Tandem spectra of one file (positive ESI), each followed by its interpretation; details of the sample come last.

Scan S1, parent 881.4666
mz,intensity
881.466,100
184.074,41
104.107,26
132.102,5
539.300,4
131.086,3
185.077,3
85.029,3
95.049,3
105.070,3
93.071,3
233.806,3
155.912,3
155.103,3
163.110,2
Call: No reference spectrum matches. Formula: undetermined. By mass alone: 132.102 C6H14NO2+, 131.086 C10H11+, 105.070 C8H9+, 104.107 C5H14NO+, 95.049 C6H7O+, 93.071 C7H9+, 85.029 C4H5O2+. Possible markers: 104.107 (choline). Observed at 616 s.

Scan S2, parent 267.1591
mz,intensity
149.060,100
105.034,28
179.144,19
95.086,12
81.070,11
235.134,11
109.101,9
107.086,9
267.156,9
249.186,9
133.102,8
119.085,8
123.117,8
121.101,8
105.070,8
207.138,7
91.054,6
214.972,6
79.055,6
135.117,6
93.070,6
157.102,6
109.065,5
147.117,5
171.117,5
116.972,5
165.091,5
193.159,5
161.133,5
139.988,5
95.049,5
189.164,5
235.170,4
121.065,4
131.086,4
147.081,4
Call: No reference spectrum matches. Formula: undetermined. By mass alone: 147.117 C11H15+, 135.117 C10H15+, 133.102 C10H13+, 123.117 C9H15+, 121.101 C9H13+, 119.085 C9H11+, 109.101 C8H13+, 109.065 C7H9O+, 107.086 C8H11+, 105.070 C8H9+, 95.086 C7H11+, 93.070 C7H9+, 91.054 C7H7+, 81.070 C6H9+, 79.055 C6H7+. Observed at 601 s.

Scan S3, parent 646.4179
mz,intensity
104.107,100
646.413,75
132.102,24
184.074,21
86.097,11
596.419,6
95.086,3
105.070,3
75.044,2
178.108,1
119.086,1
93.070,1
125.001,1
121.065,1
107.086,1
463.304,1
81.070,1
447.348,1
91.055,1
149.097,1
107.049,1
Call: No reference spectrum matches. Formula: undetermined. By mass alone: 132.102 C6H14NO2+, 104.107 C5H14NO+, 86.097 C5H12N+. Possible markers: 104.107 (choline). Observed at 613 s.

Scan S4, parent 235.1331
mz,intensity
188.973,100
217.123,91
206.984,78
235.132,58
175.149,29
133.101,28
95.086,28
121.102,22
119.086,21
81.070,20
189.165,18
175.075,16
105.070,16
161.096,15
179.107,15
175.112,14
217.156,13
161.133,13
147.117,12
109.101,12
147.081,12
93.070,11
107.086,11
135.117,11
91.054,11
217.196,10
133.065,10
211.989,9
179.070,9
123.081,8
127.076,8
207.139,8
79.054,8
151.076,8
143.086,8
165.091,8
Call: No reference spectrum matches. Formula: undetermined. By mass alone: 161.133 C12H17+, 147.117 C11H15+, 143.086 C11H11+, 135.117 C10H15+, 133.101 C10H13+, 127.076 C7H11O2+, 123.081 C8H11O+, 121.102 C9H13+, 119.086 C9H11+, 109.101 C8H13+, 107.086 C8H11+, 105.070 C8H9+, 95.086 C7H11+, 93.070 C7H9+, 91.054 C7H7+, 81.070 C6H9+, 79.054 C6H7+. Observed at 610 s.

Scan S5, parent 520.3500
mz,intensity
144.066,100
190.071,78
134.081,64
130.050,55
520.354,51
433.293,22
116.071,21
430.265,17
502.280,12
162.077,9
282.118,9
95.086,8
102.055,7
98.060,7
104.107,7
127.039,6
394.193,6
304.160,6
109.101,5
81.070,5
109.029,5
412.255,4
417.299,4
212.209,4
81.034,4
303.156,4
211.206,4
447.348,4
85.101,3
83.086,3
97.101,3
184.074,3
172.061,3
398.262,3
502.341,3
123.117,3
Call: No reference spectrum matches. Formula: undetermined. By mass alone: 144.066 C6H10NO3+, 134.081 C5H12NO3+, 130.050 C5H8NO3+, 127.039 C6H7O3+, 116.071 C5H10NO2+, 109.101 C8H13+, 109.029 C6H5O2+, 104.107 C5H14NO+, 102.055 C4H8NO2+, 98.060 C5H8NO+, 95.086 C7H11+, 81.070 C6H9+. Observed at 618 s.

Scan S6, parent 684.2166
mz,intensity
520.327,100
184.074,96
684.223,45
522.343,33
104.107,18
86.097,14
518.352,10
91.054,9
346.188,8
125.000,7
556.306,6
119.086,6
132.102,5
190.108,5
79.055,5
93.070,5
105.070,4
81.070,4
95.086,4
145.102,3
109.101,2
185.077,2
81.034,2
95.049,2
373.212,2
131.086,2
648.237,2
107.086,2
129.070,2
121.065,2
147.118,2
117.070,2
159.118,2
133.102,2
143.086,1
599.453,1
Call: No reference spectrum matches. Formula: undetermined. By mass alone: 132.102 C6H14NO2+, 119.086 C9H11+, 104.107 C5H14NO+, 91.054 C7H7+, 86.097 C5H12N+. Possible markers: 104.107 (choline). Observed at 604 s.

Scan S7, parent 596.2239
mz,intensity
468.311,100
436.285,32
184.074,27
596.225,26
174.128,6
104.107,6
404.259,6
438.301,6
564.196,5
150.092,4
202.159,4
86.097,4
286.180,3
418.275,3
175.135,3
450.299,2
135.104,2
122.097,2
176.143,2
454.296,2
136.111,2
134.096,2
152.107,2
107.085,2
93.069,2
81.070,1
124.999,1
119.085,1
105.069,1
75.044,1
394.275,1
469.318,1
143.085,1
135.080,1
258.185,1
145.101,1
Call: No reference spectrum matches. Formula: undetermined. By mass alone: 174.128 C12H16N+, 104.107 C5H14NO+. Observed at 587 s.

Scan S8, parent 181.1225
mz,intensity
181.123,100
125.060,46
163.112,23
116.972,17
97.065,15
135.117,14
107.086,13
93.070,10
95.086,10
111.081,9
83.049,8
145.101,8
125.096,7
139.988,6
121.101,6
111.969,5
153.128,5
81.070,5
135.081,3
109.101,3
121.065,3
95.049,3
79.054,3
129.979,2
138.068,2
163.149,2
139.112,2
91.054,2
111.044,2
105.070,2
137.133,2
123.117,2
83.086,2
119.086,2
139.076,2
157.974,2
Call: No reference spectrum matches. Formula: undetermined. By mass alone: 163.112 C11H15O+, 153.128 C10H17O+, 135.117 C10H15+, 135.081 C9H11O+, 125.096 C8H13O+, 125.060 C7H9O2+, 121.101 C9H13+, 121.065 C8H9O+, 111.081 C7H11O+, 109.101 C8H13+, 107.086 C8H11+, 97.065 C6H9O+, 95.086 C7H11+, 95.049 C6H7O+, 93.070 C7H9+, 83.049 C5H7O+, 81.070 C6H9+, 79.054 C6H7+. Observed at 599 s.

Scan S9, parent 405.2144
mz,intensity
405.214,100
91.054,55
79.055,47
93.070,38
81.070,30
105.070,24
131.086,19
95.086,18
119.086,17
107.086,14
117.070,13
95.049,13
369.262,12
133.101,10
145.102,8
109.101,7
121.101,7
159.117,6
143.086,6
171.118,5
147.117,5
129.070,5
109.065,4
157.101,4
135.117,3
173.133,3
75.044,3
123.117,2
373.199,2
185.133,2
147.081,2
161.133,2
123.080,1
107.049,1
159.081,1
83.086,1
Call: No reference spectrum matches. Formula: undetermined. By mass alone: 173.133 C13H17+, 159.117 C12H15+, 157.101 C12H13+, 147.117 C11H15+, 145.102 C11H13+, 143.086 C11H11+, 135.117 C10H15+, 133.101 C10H13+, 131.086 C10H11+, 129.070 C10H9+, 121.101 C9H13+, 119.086 C9H11+, 117.070 C9H9+, 109.101 C8H13+, 109.065 C7H9O+, 107.086 C8H11+, 105.070 C8H9+, 95.086 C7H11+, 95.049 C6H7O+, 93.070 C7H9+, 91.054 C7H7+, 81.070 C6H9+, 79.055 C6H7+, 75.044 C3H7O2+. Possible markers: 91.054 (benzyl or tropylium). Observed at 613 s.

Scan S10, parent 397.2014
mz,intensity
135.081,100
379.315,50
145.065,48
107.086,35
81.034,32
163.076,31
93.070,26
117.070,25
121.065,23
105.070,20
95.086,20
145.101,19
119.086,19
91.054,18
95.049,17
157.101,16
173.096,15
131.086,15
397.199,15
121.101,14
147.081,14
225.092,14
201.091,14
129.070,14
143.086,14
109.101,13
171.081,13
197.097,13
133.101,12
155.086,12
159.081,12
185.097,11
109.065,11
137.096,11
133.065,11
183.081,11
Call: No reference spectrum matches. Formula: undetermined. By mass alone: 157.101 C12H13+, 155.086 C12H11+, 145.101 C11H13+, 143.086 C11H11+, 137.096 C9H13O+, 135.081 C9H11O+, 133.101 C10H13+, 131.086 C10H11+, 129.070 C10H9+, 121.101 C9H13+, 121.065 C8H9O+, 119.086 C9H11+, 117.070 C9H9+, 109.101 C8H13+, 109.065 C7H9O+, 107.086 C8H11+, 105.070 C8H9+, 95.086 C7H11+, 95.049 C6H7O+, 93.070 C7H9+, 91.054 C7H7+, 81.034 C5H5O+. Possible markers: 91.054 (benzyl or tropylium). Observed at 588 s.

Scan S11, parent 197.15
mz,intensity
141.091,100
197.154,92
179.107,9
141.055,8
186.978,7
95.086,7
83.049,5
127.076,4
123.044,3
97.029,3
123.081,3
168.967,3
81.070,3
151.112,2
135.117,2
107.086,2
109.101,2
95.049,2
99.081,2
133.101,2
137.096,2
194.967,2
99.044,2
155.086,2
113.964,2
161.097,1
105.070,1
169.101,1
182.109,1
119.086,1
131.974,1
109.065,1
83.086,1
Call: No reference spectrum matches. Formula: undetermined. Observed at 596 s.

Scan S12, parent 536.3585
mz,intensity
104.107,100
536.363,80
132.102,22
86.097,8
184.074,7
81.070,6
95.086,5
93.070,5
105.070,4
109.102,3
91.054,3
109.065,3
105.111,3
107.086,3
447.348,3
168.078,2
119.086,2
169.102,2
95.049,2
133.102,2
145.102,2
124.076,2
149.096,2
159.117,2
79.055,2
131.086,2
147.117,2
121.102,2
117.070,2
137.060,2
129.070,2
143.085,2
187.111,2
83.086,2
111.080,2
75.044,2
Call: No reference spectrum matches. Formula: undetermined. By mass alone: 132.102 C6H14NO2+, 104.107 C5H14NO+, 95.086 C7H11+, 86.097 C5H12N+, 81.070 C6H9+. Possible markers: 104.107 (choline). Observed at 595 s.

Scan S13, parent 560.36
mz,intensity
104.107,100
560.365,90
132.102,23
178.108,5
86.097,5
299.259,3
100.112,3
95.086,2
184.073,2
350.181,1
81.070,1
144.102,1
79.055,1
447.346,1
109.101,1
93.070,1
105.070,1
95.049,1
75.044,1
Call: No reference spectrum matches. Formula: undetermined. By mass alone: 132.102 C6H14NO2+, 104.107 C5H14NO+, 86.097 C5H12N+. Possible markers: 104.107 (choline). Observed at 602 s.

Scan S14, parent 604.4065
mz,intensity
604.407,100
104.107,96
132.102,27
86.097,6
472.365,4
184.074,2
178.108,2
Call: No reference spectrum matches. Formula: undetermined. By mass alone: 132.102 C6H14NO2+, 104.107 C5H14NO+, 86.097 C5H12N+. Possible markers: 104.107 (choline). Observed at 620 s.

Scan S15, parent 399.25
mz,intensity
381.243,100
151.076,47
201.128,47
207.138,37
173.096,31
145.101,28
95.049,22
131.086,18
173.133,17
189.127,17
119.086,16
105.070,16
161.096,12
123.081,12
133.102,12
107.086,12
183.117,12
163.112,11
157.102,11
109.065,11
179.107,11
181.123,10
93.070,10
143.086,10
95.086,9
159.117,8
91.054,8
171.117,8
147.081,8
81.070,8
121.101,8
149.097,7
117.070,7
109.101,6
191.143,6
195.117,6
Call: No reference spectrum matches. Formula: undetermined. By mass alone: 173.133 C13H17+, 171.117 C13H15+, 163.112 C11H15O+, 159.117 C12H15+, 157.102 C12H13+, 149.097 C10H13O+, 145.101 C11H13+, 143.086 C11H11+, 133.102 C10H13+, 131.086 C10H11+, 123.081 C8H11O+, 121.101 C9H13+, 119.086 C9H11+, 117.070 C9H9+, 109.101 C8H13+, 109.065 C7H9O+, 107.086 C8H11+, 105.070 C8H9+, 95.086 C7H11+, 95.049 C6H7O+, 93.070 C7H9+, 91.054 C7H7+, 81.070 C6H9+. Observed at 588 s.

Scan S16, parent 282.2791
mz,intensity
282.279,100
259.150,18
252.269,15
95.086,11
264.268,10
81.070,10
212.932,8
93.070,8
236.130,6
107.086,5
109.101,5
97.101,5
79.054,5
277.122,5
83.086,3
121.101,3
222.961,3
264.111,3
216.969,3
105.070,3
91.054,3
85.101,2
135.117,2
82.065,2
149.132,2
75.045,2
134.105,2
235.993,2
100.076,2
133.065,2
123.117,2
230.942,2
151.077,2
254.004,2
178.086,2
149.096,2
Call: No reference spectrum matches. Formula: undetermined. By mass alone: 123.117 C9H15+, 109.101 C8H13+, 100.076 C5H10NO+, 97.101 C7H13+, 95.086 C7H11+, 85.101 C6H13+, 83.086 C6H11+, 82.065 C5H8N+, 81.070 C6H9+, 79.054 C6H7+, 75.045 C3H7O2+. Observed at 593 s.

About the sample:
Source given for the study: Pseudonitzschia
Instrument: Q-Exactive
Study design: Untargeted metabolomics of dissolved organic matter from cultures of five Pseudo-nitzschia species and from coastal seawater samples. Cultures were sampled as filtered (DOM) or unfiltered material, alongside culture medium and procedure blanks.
Sample: extract: unfiltered; material: coastal seawater dissolved organic matter; setting: coastal seawater site
Title: Pseudonitzschia Metabolomes
Keywords: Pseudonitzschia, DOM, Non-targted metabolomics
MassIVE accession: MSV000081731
